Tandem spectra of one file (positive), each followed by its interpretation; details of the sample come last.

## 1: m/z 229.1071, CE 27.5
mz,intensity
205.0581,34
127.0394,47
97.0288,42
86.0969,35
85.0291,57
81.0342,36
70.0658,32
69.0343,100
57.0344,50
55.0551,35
By mass alone: 127.0394 C6H7O3+, 97.0288 C5H5O2+, 86.0969 C5H12N+, 81.0342 C5H5O+. Possible markers: 86.0969 (leucine or isoleucine immonium).

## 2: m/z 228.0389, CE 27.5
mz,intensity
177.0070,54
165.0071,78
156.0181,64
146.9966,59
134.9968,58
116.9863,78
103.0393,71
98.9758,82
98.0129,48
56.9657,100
Unknown.

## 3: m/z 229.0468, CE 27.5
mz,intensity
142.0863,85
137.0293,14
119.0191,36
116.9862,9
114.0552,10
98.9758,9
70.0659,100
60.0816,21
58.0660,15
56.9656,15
By mass alone: 114.0552 C5H8NO2+.

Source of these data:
Study organism: Taraxacum mongolicum
Acquired on: Q Exactive
Study: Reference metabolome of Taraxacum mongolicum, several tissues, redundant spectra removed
